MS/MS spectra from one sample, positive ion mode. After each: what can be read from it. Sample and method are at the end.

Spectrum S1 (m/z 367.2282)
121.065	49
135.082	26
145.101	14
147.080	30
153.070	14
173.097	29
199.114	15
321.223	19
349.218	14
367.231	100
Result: Tentatively CC(C=CC(=O)O)C1CCC2C3CCC4=CC(=O)C=CC4(C)C3CC(O)C12C (C24H32O4, [M+H-H2O]+). Retention 198 s.
Candidates for C24H32O4 [M+H-H2O]+, with the chance of each: CC(C=CC(=O)O)C1CCC2C3CCC4=CC(=O)C=CC4(C)C3CC(O)C12C, p=0.66; other, p=0.34
Assigned peaks: 121.065 C8H9O+; 135.082 C9H11O+; 145.101 C11H13+; 147.080 C10H11O+; 153.070 C12H9+; 173.097 C12H13O+; 199.114 C14H15O+; 321.223 C23H29O+; 349.218 C24H29O2+; 367.231 C24H31O3+ (precursor)

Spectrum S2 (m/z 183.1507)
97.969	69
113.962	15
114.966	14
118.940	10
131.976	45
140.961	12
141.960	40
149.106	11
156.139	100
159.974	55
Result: Ion C10H19N2O+, likely [M+H]+ of C10H18N2O; structure open. Much of the strong signal is not assigned to this ion. Retention 192 s.

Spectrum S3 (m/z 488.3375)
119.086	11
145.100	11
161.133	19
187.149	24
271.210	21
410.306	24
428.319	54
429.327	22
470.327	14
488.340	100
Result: Tentative composition C29H46NO5+. Retention 206 s.
Assigned peaks: 119.086 C9H11+; 161.133 C12H17+; 187.149 C14H19+; 410.306 C27H40NO2+; 428.319 C27H42NO3+; 470.327 C29H44NO4+; 488.340 C29H46NO5+ (precursor)

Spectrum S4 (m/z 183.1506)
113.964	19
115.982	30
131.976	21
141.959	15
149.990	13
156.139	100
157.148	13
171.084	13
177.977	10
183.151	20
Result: Ion C10H19N2O+, likely [M+H]+ of C10H18N2O; structure open. This scan alone may not settle the call. Retention 209 s.
Assigned peaks: 156.139 C9H18NO+; 183.151 C10H19N2O+ (precursor)

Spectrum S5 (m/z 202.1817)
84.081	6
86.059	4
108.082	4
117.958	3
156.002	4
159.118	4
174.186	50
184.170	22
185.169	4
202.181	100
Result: Ion C11H24NO2+, likely [M+H]+ of C11H23NO2; structure open. Retention 187 s.
Assigned peaks: 84.081 C5H10N+; 86.059 C4H8NO+; 108.082 C7H10N+; 174.186 C10H24NO+; 184.170 C11H22NO+; 202.181 C11H24NO2+ (precursor)

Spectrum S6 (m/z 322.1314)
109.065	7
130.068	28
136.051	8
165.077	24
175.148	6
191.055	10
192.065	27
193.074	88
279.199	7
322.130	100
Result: Tentatively 11S-(-)-penilloid A, O=C1NC(Cc2c[nH]c3ccccc23)C(=O)NC1=Cc1cnc[nH]1 (C17H15N5O2, [M+H]+). Retention 186 s.
Candidates for C17H15N5O2 [M+H]+, with the chance of each: 11S-(-)-penilloid A, O=C1NC(Cc2c[nH]c3ccccc23)C(=O)NC1=Cc1cnc[nH]1, p=0.51; O=C1NC(Cc2c[nH]c3ccccc23)C(=O)NC1=Cc1ncc[nH]1, p=0.18; other, p=0.31
Assigned peaks: 109.065 C7H9O+; 136.051 C6H6N3O+; 165.077 C7H9N4O+; 193.074 C8H9N4O2+; 322.130 C17H16N5O2+ (precursor)

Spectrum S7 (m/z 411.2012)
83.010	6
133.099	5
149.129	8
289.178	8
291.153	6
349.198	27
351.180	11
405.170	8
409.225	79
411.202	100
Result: Ion C19H32NaO8+, likely [M+Na]+ of C19H32O8; structure open. Retention 210 s.

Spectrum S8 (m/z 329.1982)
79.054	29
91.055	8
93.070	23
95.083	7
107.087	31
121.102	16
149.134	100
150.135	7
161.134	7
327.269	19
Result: Ion C17H29O6+, likely [M+H]+ of C17H28O6; structure open. Likely class: Carboxylic acids and derivatives. Retention 213 s.
Assigned peaks: 79.054 C6H7+; 91.055 C7H7+; 93.070 C7H9+; 107.087 C8H11+; 121.102 C9H13+; 149.134 C11H17+; 161.134 C12H17+

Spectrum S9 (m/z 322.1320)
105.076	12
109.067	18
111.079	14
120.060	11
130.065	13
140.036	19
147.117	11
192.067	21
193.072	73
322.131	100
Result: Tentative composition C17H16N5O2+. This scan alone may not settle the call. Retention 188 s.

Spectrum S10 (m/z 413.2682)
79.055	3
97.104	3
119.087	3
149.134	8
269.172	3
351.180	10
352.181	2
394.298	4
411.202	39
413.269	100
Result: The ion is C24H38NaO4+. Another ion of the same compound would help confirm this. Retention 211 s.

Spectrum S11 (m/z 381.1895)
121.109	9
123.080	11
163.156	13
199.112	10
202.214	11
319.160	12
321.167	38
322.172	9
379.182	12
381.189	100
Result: Tentative composition C18H30NaO7+. This scan alone may not settle the call. Retention 192 s.

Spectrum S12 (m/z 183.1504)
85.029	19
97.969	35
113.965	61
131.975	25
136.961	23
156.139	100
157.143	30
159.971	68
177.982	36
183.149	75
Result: The ion is C10H19N2O+. This scan alone may not settle the call. Much of the strong signal is not assigned to this ion. Retention 199 s.

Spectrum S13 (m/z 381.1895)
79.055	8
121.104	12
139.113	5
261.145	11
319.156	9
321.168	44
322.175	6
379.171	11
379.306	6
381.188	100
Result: Tentative composition C18H30NaO7+. Retention 191 s.
Assigned peaks: 79.055 C6H7+; 139.113 C9H15O+; 321.168 C16H26NaO5+; 381.188 C18H30NaO7+ (precursor)

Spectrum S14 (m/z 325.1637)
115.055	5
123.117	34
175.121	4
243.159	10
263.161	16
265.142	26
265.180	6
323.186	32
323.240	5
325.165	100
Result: Tentative composition C15H26NaO6+. This scan alone may not settle the call. Retention 205 s.
Assigned peaks: 115.055 C9H7+; 263.161 C14H24NaO3+; 265.142 C13H22NaO4+; 325.165 C15H26NaO6+ (precursor)

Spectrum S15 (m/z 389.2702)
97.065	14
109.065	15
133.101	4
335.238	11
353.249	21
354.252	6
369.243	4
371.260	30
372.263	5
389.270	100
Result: Tentatively 12beta-Hydroxy-3-oxochol-4-en-24-oic Acid, CC(CCC(=O)O)C1CCC2C3CCC4=CC(=O)CCC4(C)C3CC(O)C12C or a related isomer (C24H36O4, [M+H]+). Likely class: Steroids and steroid derivatives. Retention 209 s.
Candidates for C24H36O4 [M+H]+, with the chance of each: 12beta-Hydroxy-3-oxochol-4-en-24-oic Acid, CC(CCC(=O)O)C1CCC2C3CCC4=CC(=O)CCC4(C)C3CC(O)C12C, p=0.34; 6beta-Hydroxy-3-oxochol-4-en-24-oic Acid, CC(CCC(=O)O)C1CCC2C3CC(O)C4=CC(=O)CCC4(C)C3CCC12C, p=0.05; other, p=0.61
Assigned peaks: 97.065 C6H9O+; 109.065 C7H9O+; 133.101 C10H13+; 335.238 C24H31O+; 353.249 C24H33O2+; 371.260 C24H35O3+; 389.270 C24H37O4+ (precursor)

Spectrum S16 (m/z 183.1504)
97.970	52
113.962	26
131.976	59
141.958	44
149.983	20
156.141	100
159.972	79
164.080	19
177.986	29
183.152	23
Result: The ion is C10H19N2O+. This scan alone may not settle the call. Much of the strong signal is not assigned to this ion. Retention 196 s.

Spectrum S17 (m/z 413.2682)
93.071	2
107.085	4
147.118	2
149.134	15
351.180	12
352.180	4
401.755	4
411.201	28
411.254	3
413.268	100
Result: The ion is C24H38NaO4+. Another ion of the same compound would help confirm this. Retention 214 s.

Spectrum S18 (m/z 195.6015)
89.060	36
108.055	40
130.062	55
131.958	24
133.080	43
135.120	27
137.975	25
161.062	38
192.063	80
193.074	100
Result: No formula scored well. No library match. Retention 189 s.

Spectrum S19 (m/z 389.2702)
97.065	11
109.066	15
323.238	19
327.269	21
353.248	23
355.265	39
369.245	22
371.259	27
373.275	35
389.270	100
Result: The ion is C24H37O4+. Likely class: Steroids and steroid derivatives. Retention 210 s.
Assigned peaks: 97.065 C6H9O+; 109.066 C7H9O+; 323.238 C23H31O+; 327.269 C23H35O+; 353.248 C24H33O2+; 371.259 C24H35O3+; 389.270 C24H37O4+ (precursor)

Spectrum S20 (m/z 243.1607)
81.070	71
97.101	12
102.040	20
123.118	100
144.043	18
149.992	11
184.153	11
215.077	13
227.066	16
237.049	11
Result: Ion C13H23O4+, likely [M+H]+ of C13H22O4; structure open. This scan alone may not settle the call. Retention 208 s.
Assigned peaks: 81.070 C6H9+; 97.101 C7H13+; 123.118 C9H15+

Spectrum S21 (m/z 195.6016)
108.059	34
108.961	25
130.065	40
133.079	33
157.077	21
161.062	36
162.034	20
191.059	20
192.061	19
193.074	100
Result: No formula scored well. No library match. Retention 188 s.

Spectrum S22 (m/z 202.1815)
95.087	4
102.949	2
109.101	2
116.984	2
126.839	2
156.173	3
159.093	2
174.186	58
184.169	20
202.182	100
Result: Ion C11H24NO2+, likely [M+H]+ of C11H23NO2; structure open. This scan alone may not settle the call. Retention 188 s.
Assigned peaks: 95.087 C7H11+; 174.186 C10H24NO+; 202.182 C11H24NO2+ (precursor)

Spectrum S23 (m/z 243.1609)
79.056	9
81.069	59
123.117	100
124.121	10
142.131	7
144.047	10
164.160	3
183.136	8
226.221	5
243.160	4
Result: Ion C13H23O4+, likely [M+H]+ of C13H22O4; structure open. This scan alone may not settle the call. Retention 206 s.
Assigned peaks: 79.056 C6H7+; 81.069 C6H9+; 123.117 C9H15+; 243.160 C13H23O4+ (precursor)

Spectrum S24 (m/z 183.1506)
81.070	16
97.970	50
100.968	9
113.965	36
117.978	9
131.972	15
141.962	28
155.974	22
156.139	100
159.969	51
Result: Ion C10H19N2O+, likely [M+H]+ of C10H18N2O; structure open. Much of the strong signal is not assigned to this ion. Retention 204 s.

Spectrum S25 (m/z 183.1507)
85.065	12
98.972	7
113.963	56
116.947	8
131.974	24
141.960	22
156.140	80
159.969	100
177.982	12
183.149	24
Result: Ion C10H19N2O+, likely [M+H]+ of C10H18N2O; structure open. Much of the strong signal is not assigned to this ion. Retention 204 s.

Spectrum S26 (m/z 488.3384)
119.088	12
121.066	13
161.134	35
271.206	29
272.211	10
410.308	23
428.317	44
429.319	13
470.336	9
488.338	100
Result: Tentative composition C29H46NO5+. Retention 205 s.
Assigned peaks: 121.066 C8H9O+; 161.134 C12H17+; 271.206 C19H27O+; 410.308 C27H40NO2+; 428.317 C27H42NO3+; 488.338 C29H46NO5+ (precursor)

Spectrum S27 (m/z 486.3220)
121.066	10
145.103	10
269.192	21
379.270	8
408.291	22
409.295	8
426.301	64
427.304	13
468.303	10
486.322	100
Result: Ion C29H44NO5+, likely [M+H]+ of C29H43NO5; structure open. Retention 190 s.
Assigned peaks: 121.066 C8H9O+; 145.103 C11H13+; 269.192 C19H25O+; 408.291 C27H38NO2+; 426.301 C27H40NO3+; 486.322 C29H44NO5+ (precursor)

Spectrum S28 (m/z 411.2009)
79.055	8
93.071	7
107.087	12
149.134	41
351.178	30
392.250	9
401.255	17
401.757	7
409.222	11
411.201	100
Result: Tentative composition C19H32NaO8+. This scan alone may not settle the call. Retention 214 s.
Assigned peaks: 79.055 C6H7+; 93.071 C7H9+; 107.087 C8H11+; 149.134 C11H17+; 351.178 C17H28NaO6+; 411.201 C19H32NaO8+ (precursor)

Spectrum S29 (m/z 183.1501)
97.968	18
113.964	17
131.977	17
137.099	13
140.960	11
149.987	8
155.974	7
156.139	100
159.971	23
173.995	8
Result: Ion C10H19N2O+, likely [M+H]+ of C10H18N2O; structure open. Retention 190 s.
Assigned peaks: 156.139 C9H18NO+

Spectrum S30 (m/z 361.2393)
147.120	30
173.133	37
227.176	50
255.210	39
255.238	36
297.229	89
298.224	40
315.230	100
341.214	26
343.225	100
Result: The ion is C22H33O4+. Retention 199 s.

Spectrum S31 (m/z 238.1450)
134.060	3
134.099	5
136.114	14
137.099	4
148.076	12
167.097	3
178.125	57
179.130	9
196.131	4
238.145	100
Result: Ion C13H20NO3+, likely [M+H]+ of C13H19NO3; structure open. This scan alone may not settle the call. Retention 191 s.
Assigned peaks: 134.060 C8H8NO+; 136.114 C9H14N+; 148.076 C9H10NO+; 178.125 C11H16NO+; 238.145 C13H20NO3+ (precursor)

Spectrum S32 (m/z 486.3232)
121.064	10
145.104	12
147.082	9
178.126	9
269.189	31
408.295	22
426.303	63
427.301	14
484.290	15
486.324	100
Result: Tentative composition C29H44NO5+. Retention 191 s.
Assigned peaks: 121.064 C8H9O+; 147.082 C10H11O+; 269.189 C19H25O+; 408.295 C27H38NO2+; 426.303 C27H40NO3+; 486.324 C29H44NO5+ (precursor)

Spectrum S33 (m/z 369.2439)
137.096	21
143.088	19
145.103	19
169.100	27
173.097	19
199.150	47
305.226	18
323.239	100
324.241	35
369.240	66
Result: Precursor loses CH2O2 to 323.239, CH2O2 + H2O to 305.226. Small ions: 145.103 C11H13+. No formula scored well. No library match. Retention 205 s.

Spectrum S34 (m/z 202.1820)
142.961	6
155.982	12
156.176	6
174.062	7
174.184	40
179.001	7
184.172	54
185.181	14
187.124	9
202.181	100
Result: Tentative composition C11H24NO2+. Retention 189 s.

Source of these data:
Sample origin: Homo sapiens
Instrument: maXis
Study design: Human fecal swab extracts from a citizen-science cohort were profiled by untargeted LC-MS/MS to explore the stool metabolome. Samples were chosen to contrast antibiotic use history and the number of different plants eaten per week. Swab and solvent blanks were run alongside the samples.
Material: feces (swab extract)
Extract: 90% ethanol
Project: AMG 500 09202016
